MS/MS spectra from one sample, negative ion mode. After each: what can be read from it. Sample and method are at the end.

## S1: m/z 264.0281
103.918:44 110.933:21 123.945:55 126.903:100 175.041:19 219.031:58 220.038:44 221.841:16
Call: Likely inorganic or metal-containing ion. tR 1057 s. Collision energy 25.

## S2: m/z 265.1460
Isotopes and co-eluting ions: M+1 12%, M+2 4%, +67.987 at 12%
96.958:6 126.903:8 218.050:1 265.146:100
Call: Tentative composition C12H25O4S-. tR 1056 s. Collision energy 25.

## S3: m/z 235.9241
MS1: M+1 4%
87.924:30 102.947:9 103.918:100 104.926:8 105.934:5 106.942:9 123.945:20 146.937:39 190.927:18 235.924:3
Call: Likely inorganic or metal-containing ion. tR 1054 s. Collision energy 25.

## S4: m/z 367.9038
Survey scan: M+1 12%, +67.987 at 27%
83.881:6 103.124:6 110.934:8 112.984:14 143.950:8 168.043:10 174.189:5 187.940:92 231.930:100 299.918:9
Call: Likely inorganic or metal-containing ion. tR 1055 s. Collision energy 25.

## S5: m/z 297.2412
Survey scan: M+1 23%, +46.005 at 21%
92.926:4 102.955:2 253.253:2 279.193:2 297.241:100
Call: Tentative composition C18H33O3-. tR 1054 s. Collision energy 25.

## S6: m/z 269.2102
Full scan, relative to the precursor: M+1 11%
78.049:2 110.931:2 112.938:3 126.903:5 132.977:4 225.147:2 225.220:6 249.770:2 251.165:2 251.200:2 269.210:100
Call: Tentative composition C16H29O3-. This scan alone may not settle the call. tR 1052 s. Collision energy 25.

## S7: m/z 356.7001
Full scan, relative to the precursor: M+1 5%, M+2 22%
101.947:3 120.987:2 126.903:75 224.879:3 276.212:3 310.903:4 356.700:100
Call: Likely inorganic or metal-containing ion. tR 1053 s. Collision energy 25.

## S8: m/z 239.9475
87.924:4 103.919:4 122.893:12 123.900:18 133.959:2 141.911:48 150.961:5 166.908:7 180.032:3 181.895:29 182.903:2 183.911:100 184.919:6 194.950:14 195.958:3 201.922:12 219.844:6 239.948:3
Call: Likely inorganic or metal-containing ion. tR 1054 s. Collision energy 25.

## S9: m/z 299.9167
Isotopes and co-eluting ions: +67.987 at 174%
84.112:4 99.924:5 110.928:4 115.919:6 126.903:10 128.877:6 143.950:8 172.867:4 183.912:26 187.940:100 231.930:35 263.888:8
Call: Likely inorganic or metal-containing ion. tR 1057 s. Collision energy 25.

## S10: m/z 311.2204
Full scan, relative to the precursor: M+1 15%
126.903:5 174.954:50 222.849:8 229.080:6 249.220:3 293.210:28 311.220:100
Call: Tentative composition C18H31O4-. tR 1055 s. Collision energy 25.

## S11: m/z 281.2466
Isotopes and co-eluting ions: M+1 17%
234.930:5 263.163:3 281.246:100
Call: Tentative composition C18H33O2-. This scan alone may not settle the call. tR 1055 s. Collision energy 25.

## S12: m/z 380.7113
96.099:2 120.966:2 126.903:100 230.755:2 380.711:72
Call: Likely inorganic or metal-containing ion. tR 1058 s. Collision energy 25.

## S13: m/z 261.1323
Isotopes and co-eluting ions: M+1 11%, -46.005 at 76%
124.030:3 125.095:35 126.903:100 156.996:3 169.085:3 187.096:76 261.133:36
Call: Tentative composition C12H21O6-. This scan alone may not settle the call. tR 1056 s. Collision energy 25.
Fragment ions: m/z 125.095 C8H13O- (loss of C4H8O5); m/z 187.096 C9H15O4- (loss of C3H6O2); m/z 261.133 C12H21O6- precursor

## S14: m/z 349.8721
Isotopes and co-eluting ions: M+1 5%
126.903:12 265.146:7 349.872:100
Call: Likely inorganic or metal-containing ion. This scan alone may not settle the call. tR 1054 s. Collision energy 25.

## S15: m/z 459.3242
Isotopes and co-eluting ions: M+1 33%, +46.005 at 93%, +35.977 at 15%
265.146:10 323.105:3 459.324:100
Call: Tentative composition C32H43O2-. This ion alone may not settle the call. tR 1053 s. Collision energy 25.

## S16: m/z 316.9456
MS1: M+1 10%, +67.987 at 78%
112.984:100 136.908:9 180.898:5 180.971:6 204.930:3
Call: Likely inorganic or metal-containing ion. tR 1052 s. Collision energy 25.

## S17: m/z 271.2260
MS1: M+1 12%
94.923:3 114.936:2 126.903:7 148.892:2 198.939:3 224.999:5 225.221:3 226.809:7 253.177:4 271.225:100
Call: The ion is C16H31O3-. This scan alone may not settle the call. tR 1052 s. Collision energy 25.

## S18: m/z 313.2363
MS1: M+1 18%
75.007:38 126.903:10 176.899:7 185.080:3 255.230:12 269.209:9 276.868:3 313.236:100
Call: Tentative composition C18H33O4-. tR 1052 s. Collision energy 25.

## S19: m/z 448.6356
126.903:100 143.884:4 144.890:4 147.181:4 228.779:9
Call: Likely inorganic or metal-containing ion. tR 1056 s. Collision energy 25.

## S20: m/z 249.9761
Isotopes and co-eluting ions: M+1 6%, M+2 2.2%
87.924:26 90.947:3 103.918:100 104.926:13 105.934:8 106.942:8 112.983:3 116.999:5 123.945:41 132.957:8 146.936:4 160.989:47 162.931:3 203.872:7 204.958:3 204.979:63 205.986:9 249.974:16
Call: Likely inorganic or metal-containing ion. tR 1056 s. Collision energy 25.

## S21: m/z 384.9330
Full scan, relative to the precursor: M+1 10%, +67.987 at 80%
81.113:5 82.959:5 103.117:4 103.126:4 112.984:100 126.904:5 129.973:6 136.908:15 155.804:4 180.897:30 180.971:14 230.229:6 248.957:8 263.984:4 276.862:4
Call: Likely inorganic or metal-containing ion. tR 1052 s. Collision energy 25.

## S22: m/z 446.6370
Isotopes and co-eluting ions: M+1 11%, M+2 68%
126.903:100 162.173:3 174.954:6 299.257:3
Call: Likely inorganic or metal-containing ion. tR 1052 s. Collision energy 25.

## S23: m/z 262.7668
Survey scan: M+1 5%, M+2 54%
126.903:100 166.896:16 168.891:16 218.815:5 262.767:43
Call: Likely inorganic or metal-containing ion. tR 1053 s. Collision energy 25.

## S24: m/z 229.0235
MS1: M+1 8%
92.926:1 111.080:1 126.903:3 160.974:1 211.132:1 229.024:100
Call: Likely inorganic or metal-containing ion. This scan alone may not settle the call. tR 1056 s. Collision energy 25.

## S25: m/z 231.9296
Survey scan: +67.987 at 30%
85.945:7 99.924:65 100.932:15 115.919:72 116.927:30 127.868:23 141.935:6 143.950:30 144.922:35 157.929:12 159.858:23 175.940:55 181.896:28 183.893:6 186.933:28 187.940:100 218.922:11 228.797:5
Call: Likely inorganic or metal-containing ion. tR 1057 s. Collision energy 25.

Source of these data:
Species: Mus musculus
Mass spectrometer: Thermo Q Exactive Plus Orbitrap
Method: negative mode, reversed phase C18
Material: liver
Treatment: high-fat diet
Genotype: wild type
Time: 16 weeks
Sample: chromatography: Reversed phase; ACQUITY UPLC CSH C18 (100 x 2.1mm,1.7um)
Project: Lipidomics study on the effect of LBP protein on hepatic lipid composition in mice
